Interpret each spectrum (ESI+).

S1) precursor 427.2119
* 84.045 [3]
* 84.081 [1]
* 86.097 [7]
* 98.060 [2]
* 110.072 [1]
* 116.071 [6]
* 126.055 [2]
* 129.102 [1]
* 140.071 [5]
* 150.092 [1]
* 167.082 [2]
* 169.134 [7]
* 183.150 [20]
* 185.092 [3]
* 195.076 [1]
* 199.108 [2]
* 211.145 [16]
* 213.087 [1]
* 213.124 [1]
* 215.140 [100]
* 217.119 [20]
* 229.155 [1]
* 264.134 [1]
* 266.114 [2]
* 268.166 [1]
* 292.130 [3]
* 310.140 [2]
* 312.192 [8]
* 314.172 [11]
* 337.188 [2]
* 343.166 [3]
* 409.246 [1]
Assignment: Small ions: 169.134 C9H17N2O+, 116.071 C5H10NO2+, 86.097 C5H12N+. Formula: undetermined. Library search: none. Elutes at 1.7 min.

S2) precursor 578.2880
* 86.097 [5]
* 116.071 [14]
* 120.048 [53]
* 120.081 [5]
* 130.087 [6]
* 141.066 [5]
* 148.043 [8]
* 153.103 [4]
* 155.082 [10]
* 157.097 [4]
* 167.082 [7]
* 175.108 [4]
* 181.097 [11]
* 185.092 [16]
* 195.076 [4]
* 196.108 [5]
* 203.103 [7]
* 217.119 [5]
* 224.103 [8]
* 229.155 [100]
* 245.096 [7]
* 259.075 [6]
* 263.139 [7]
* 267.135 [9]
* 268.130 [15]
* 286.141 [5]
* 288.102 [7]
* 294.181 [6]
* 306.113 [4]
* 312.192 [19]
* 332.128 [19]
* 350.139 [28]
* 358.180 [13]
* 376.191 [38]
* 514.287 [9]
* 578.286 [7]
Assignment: Ion formula probably C24H44N5O9S+. Estimated probability 0.59. Elutes at 1.7 min.
Peak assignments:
  578.286 C24H44N5O9S+ precursor
  514.287 C23H40N5O8+ loss of CH4OS
  376.191 C16H30N3O5S+
  358.180 C16H28N3O4S+
  350.139 C13H24N3O6S+
  332.128 C13H22N3O5S+
  312.192 C15H26N3O4+
  294.181 C15H24N3O3+
  286.141 C12H20N3O5+
  268.130 C12H18N3O4+
  267.135 C13H19N2O4+
  263.139 C14H19N2O3+
  229.155 C11H21N2O3+
  224.103 C10H14N3O3+
  217.119 C9H17N2O4+
  203.103 C8H15N2O4+
  196.108 C9H14N3O2+
  195.076 C9H11N2O3+
  185.092 C8H13N2O3+
  181.097 C9H13N2O2+
  175.108 C7H15N2O3+
  167.082 C8H11N2O2+
  157.097 C7H13N2O2+
  155.082 C7H11N2O2+
  148.043 C5H10NO2S+
  141.066 C6H9N2O2+
  130.087 C6H12NO2+
  120.081 C8H10N+
  120.048 C4H10NOS+
  116.071 C5H10NO2+
  86.097 C5H12N+

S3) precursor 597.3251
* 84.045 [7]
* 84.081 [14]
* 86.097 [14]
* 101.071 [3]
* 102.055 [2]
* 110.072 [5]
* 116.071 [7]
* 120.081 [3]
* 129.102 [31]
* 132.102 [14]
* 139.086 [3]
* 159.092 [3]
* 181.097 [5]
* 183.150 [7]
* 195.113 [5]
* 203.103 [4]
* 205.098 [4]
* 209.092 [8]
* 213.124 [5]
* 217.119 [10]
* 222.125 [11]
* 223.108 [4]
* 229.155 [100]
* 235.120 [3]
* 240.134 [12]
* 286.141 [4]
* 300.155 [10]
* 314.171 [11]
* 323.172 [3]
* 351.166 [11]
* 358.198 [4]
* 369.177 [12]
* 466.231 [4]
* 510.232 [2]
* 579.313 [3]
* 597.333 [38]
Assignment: Ion formula probably C27H45N6O9+. Estimated probability 0.61. Elutes at 1.8 min.
Peak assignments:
  369.177 C16H25N4O6+
  314.171 C14H24N3O5+
  300.155 C13H22N3O5+
  240.134 C11H18N3O3+
  229.155 C11H21N2O3+
  222.125 C11H16N3O2+
  213.124 C10H17N2O3+
  209.092 C10H13N2O3+
  195.113 C10H15N2O2+
  183.150 C10H19N2O+
  181.097 C9H13N2O2+
  132.102 C6H14NO2+
  129.102 C6H13N2O+
  116.071 C5H10NO2+
  110.072 C5H8N3+
  86.097 C5H12N+
  84.081 C5H10N+
  84.045 C4H6NO+

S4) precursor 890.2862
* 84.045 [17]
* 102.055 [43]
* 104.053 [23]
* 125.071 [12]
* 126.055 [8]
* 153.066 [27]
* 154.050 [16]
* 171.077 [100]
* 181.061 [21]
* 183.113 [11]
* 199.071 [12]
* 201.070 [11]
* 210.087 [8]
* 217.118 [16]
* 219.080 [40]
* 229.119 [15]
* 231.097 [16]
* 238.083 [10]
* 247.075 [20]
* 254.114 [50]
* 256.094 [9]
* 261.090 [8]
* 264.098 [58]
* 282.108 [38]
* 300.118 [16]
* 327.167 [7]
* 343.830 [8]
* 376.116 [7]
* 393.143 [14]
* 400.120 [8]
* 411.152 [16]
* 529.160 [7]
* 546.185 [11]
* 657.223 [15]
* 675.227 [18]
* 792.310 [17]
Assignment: Mass differences fit H3PO4 to 792.310. Small ions: 171.077 C7H11N2O3+, 154.050 C7H8NO3+, 153.066 C7H9N2O2+, 126.055 C6H8NO2+, 102.055 C4H8NO2+, 84.045 C4H6NO+. Formula: undetermined. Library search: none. Elutes at 1.9 min.

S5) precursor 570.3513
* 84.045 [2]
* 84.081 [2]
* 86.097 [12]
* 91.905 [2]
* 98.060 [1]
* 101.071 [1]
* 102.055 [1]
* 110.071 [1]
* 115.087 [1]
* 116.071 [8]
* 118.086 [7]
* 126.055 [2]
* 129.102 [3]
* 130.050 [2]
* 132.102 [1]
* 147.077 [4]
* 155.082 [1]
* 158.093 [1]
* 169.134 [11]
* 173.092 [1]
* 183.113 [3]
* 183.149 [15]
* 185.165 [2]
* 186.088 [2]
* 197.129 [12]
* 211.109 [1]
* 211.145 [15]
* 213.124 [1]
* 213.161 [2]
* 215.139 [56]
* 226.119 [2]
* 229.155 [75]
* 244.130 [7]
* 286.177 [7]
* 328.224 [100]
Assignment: Ion formula probably C27H48N5O8+. Estimated probability 0.70. Elutes at 2.0 min.
Peak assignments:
  328.224 C16H30N3O4+
  286.177 C13H24N3O4+
  244.130 C10H18N3O4+
  229.155 C11H21N2O3+
  215.139 C10H19N2O3+
  211.145 C11H19N2O2+
  197.129 C10H17N2O2+
  183.149 C10H19N2O+
  169.134 C9H17N2O+
  118.086 C5H12NO2+
  116.071 C5H10NO2+
  86.097 C5H12N+

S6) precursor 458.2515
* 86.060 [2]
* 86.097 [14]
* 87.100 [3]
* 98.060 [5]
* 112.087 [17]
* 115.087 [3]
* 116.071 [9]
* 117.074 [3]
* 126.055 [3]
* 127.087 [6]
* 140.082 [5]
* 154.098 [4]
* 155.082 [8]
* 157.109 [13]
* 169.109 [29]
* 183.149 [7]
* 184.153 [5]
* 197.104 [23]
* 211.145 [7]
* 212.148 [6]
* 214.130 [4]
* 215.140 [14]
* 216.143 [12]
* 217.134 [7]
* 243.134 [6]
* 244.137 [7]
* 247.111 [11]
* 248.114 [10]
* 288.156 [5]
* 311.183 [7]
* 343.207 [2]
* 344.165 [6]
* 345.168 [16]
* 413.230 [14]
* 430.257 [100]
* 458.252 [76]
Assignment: Likely formula C22H31N7O4 ([M+H]+, ion C22H32N7O4+). Estimated probability 0.78. Elutes at 2.1 min.
Peak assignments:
  458.252 C22H32N7O4+ precursor
  430.257 C21H32N7O3+ loss of CO
  413.230 C21H29N6O3+ loss of CH3NO
  345.168 C16H21N6O3+
  311.183 C13H23N6O3+
  288.156 C13H18N7O+
  248.114 C11H14N5O2+
  217.134 C13H17N2O+
  215.140 C10H19N2O3+
  214.130 C8H16N5O2+
  211.145 C11H19N2O2+
  197.104 C8H13N4O2+
  183.149 C10H19N2O+
  169.109 C7H13N4O+
  157.109 C6H13N4O+
  155.082 C7H11N2O2+
  154.098 C7H12N3O+
  140.082 C6H10N3O+
  127.087 C6H11N2O+
  116.071 C5H10NO2+
  112.087 C5H10N3+
  98.060 C5H8NO+
  86.097 C5H12N+

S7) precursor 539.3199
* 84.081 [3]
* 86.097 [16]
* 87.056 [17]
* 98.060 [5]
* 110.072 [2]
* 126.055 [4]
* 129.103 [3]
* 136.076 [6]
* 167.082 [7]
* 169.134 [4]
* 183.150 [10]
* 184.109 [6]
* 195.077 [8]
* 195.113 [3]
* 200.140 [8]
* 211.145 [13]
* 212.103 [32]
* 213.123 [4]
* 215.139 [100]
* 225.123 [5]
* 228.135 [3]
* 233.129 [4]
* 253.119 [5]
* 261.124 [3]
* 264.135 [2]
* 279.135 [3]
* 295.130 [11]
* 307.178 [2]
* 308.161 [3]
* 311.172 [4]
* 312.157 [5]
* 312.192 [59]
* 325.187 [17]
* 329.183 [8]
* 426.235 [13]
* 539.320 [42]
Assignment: Likely formula C25H42N6O7 ([M+H]+, ion C25H43N6O7+). Estimated probability 0.81. Elutes at 2.1 min.
Candidates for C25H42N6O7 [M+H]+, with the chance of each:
  CCC(C)C(NC(=O)C1CCCN1)C(=O)NC(CC(N)=O)C(=O)N1CCCC1C(=O)NC(C(=O)O)C(C)C (in silico) (0.05)
  CC(C)CC(NC(=O)C1CCCN1)C(=O)NC(CC(N)=O)C(=O)N1CCCC1C(=O)NC(C(=O)O)C(C)C (in silico) (0.04)
  CC(C)CC(NC(=O)C(CC(N)=O)NC(=O)C1CCCN1)C(=O)N1CCCC1C(=O)NC(C(=O)O)C(C)C (in silico) (0.03)
  something else (0.88)
Peak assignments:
  539.320 C25H43N6O7+ precursor
  426.235 C19H32N5O6+
  329.183 C14H25N4O5+
  325.187 C15H25N4O4+
  312.192 C15H26N3O4+
  225.123 C11H17N2O3+
  215.139 C10H19N2O3+
  213.123 C10H17N2O3+
  212.103 C9H14N3O3+
  211.145 C11H19N2O2+
  200.140 C9H18N3O2+
  195.077 C9H11N2O3+
  184.109 C8H14N3O2+
  183.150 C10H19N2O+
  169.134 C9H17N2O+
  167.082 C8H11N2O2+
  136.076 C8H10NO+
  98.060 C5H8NO+
  87.056 C3H7N2O+
  86.097 C5H12N+

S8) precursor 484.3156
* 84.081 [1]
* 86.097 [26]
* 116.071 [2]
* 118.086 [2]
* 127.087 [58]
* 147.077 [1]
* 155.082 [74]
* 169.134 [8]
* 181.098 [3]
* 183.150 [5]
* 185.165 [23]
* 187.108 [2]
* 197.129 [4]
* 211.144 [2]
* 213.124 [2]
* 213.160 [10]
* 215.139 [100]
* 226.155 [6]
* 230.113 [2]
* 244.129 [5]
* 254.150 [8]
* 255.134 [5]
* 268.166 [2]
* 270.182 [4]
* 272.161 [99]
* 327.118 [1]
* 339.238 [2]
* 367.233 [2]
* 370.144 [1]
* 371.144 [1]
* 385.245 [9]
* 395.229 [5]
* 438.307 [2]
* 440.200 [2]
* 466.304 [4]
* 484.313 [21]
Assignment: [M+H]+ of C23H41N5O6; a weak lead is CC(C)CC(NC(=O)C(N)C(C)C)C(=O)NCC(=O)N1CCCC1C(=O)NC(C(=O)O)C(C)C or something close to it. Estimated probability 0.51. Elutes at 2.2 min.
Candidates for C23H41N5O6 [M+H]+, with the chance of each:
  CC(C)CC(NC(=O)C(N)C(C)C)C(=O)NCC(=O)N1CCCC1C(=O)NC(C(=O)O)C(C)C (0.20)
  CCC(C)C(NC(=O)C(N)C(C)C)C(=O)NCC(=O)N1CCCC1C(=O)NC(C(=O)O)C(C)C (in silico) (0.04)
  CCC(C)C(N)C(=O)NC(C(=O)NCC(=O)N1CCCC1C(=O)NC(C(=O)O)C(C)C)C(C)C (in silico) (0.03)
  something else (0.73)
Peak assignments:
  484.313 C23H42N5O6+ precursor
  395.229 C19H31N4O5+ loss of C4H11NO
  385.245 C18H33N4O5+ loss of C5H9NO
  272.161 C12H22N3O4+
  270.182 C13H24N3O3+
  255.134 C12H19N2O4+
  254.150 C12H20N3O3+
  244.129 C10H18N3O4+
  226.155 C11H20N3O2+
  215.139 C10H19N2O3+
  213.160 C11H21N2O2+
  185.165 C10H21N2O+
  183.150 C10H19N2O+
  169.134 C9H17N2O+
  155.082 C7H11N2O2+
  127.087 C6H11N2O+
  86.097 C5H12N+

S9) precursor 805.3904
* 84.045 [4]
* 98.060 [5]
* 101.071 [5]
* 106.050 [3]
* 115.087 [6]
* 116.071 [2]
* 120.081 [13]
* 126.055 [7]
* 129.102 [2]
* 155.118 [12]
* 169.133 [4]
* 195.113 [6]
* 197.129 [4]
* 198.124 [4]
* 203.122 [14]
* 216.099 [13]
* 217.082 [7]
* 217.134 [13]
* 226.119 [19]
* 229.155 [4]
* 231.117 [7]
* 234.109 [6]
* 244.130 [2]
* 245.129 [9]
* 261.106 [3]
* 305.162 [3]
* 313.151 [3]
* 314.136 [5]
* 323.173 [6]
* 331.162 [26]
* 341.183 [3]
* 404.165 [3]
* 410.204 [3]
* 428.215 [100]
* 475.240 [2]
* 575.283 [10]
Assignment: Likely formula C37H56N8O10S ([M+H]+, ion C37H57N8O10S+). Estimated probability 0.88. Elutes at 2.2 min.
Peak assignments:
  323.173 C16H19N8+
  234.109 C8H16N3O5+
  229.155 C11H21N2O3+
  226.119 C10H16N3O3+
  217.134 C13H17N2O+
  203.122 C9H19N2OS+
  169.133 C9H17N2O+
  155.118 C8H15N2O+
  126.055 C6H8NO2+
  120.081 C8H10N+
  115.087 C5H11N2O+
  101.071 C4H9N2O+
  98.060 C5H8NO+

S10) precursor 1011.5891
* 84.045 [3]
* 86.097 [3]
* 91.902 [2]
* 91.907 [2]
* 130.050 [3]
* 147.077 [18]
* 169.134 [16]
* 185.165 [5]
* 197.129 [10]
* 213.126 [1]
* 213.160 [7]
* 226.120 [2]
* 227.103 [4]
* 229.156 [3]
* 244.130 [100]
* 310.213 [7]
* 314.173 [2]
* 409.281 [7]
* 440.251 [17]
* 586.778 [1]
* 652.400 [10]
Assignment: Likely formula C25H39N5O6 ([2M+H]+, ion C50H79N10O12+). Likely class: Polypeptides. Another ion of the same compound would help confirm this. Estimated probability 0.85. Elutes at 2.3 min.
Peak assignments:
  310.213 C16H28N3O3+
  227.103 C10H15N2O4+
  213.160 C11H21N2O2+
  197.129 C10H17N2O2+
  185.165 C10H21N2O+
  169.134 C9H17N2O+
  147.077 C5H11N2O3+

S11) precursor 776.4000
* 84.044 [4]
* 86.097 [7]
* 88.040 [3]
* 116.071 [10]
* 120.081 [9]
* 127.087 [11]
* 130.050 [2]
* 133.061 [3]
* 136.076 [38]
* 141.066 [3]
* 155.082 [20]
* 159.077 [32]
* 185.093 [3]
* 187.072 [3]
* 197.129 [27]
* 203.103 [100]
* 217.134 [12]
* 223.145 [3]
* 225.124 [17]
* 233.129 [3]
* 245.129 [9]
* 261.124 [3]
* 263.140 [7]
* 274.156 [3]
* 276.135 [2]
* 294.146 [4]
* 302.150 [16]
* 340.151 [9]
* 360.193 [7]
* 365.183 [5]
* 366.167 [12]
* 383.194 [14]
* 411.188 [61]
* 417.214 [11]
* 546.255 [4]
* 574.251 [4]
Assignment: Small ions: 159.077 C6H11N2O3+, 155.082 C7H11N2O2+, 136.076 C8H10NO+, 127.087 C6H11N2O+, 120.081 C8H10N+, 116.071 C5H10NO2+, 86.097 C5H12N+. Formula: undetermined. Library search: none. Elutes at 2.3 min.

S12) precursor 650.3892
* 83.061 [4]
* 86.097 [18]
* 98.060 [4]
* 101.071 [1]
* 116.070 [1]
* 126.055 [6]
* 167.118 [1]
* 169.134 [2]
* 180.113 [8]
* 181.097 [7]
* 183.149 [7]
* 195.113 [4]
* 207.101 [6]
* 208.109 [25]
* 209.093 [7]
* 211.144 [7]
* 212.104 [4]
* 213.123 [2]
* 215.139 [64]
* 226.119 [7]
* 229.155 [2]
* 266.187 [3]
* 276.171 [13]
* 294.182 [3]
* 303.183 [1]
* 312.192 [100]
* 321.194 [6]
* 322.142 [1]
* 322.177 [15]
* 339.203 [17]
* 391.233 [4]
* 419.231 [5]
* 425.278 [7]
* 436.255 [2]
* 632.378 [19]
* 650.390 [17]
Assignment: Mass differences fit H2O to 632.378. Small ions: 126.055 C6H8NO2+, 86.097 C5H12N+. Formula: undetermined. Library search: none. Elutes at 2.3 min.

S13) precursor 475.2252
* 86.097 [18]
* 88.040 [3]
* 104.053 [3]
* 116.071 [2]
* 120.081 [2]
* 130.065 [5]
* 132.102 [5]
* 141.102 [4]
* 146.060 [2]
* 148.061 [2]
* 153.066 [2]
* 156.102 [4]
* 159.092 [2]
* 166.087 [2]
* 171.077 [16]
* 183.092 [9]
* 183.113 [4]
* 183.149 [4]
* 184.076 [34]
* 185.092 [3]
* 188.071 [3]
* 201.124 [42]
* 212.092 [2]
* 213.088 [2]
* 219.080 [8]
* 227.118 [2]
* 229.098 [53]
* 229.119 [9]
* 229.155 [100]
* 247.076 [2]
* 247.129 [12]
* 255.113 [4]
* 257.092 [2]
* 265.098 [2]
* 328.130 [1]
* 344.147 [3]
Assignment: Small ions: 171.077 C7H11N2O3+, 86.097 C5H12N+. Formula: undetermined. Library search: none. Elutes at 2.3 min.

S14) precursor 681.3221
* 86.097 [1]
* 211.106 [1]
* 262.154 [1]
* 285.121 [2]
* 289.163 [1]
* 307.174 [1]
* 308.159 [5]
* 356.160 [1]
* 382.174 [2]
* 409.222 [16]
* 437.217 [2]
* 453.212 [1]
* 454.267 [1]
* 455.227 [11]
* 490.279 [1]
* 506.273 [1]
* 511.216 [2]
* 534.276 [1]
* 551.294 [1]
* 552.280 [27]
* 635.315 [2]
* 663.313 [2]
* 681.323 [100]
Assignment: [M+Na]+ of C32H46N6O9; a weak lead is CC(NC(=O)C(N)C(C)C)C(=O)N1CCCC1C(=O)NC(Cc1ccccc1)C(=O)N1CCCC1C(=O)NC(CCC(=O)O)C(=O)O or something close to it. Estimated probability 0.51. Elutes at 2.4 min.
Candidates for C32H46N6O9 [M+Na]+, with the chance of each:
  CC(NC(=O)C(N)C(C)C)C(=O)N1CCCC1C(=O)NC(Cc1ccccc1)C(=O)N1CCCC1C(=O)NC(CCC(=O)O)C(=O)O (0.35)
  something else (0.65)
Peak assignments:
  681.323 C32H46N6NaO9+ precursor
  663.313 C32H44N6NaO8+ loss of H2O
  635.315 C31H44N6NaO7+ loss of CH2O2
  552.280 C27H39N5NaO6+
  308.159 C13H23N3NaO4+

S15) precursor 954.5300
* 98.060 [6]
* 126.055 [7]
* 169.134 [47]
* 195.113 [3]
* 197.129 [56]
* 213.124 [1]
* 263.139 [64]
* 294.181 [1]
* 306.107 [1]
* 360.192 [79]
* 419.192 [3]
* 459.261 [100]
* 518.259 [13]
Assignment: Small ions: 169.134 C9H17N2O+, 126.055 C6H8NO2+, 98.060 C5H8NO+. Formula: undetermined. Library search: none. Elutes at 2.4 min.

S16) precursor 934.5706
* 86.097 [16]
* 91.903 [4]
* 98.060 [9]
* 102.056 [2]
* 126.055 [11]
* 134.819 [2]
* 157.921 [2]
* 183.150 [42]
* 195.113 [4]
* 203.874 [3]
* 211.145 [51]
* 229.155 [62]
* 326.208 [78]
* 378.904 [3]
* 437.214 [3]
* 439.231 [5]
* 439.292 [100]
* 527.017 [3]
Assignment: Small ions: 126.055 C6H8NO2+, 98.060 C5H8NO+, 86.097 C5H12N+. Formula: undetermined. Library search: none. Elutes at 2.4 min.

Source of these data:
Source: Bacillus subtilis
Mass spectrometer: Q Exactive
Preparation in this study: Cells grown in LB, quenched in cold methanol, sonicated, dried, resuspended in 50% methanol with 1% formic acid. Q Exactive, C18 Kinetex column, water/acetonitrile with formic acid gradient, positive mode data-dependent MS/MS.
Title: Bacillus-Fungus interaction IV
